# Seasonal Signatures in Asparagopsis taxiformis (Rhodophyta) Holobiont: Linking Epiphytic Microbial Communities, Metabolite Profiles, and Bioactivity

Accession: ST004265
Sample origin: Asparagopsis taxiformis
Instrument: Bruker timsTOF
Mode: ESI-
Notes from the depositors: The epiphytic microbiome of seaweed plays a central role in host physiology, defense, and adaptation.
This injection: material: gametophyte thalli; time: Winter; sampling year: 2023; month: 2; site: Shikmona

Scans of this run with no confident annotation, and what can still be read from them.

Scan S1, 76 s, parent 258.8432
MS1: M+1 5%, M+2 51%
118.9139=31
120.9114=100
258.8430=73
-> Reads as inorganic or metal-containing ion. This scan alone may not settle the call.

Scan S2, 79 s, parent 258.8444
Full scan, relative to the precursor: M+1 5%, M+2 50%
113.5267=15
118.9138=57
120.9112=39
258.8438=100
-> Reads as inorganic or metal-containing ion. This scan alone may not settle the call.

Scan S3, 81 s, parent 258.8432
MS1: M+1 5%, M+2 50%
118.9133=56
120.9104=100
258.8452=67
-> Reads as inorganic or metal-containing ion. This scan alone may not settle the call.

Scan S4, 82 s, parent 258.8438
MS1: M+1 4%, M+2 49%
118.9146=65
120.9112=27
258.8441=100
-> Reads as inorganic or metal-containing ion. This scan alone may not settle the call.

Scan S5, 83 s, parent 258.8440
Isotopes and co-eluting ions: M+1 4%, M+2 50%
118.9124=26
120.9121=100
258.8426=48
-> Reads as inorganic or metal-containing ion. This scan alone may not settle the call.

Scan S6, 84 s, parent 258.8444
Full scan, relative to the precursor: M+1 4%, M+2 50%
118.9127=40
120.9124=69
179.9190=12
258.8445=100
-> Reads as inorganic or metal-containing ion. This scan alone may not settle the call.

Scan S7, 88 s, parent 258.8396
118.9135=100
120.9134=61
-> Reads as inorganic or metal-containing ion. This scan alone may not settle the call.

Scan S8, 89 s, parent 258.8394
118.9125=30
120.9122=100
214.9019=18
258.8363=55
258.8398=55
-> Reads as inorganic or metal-containing ion. This scan alone may not settle the call.
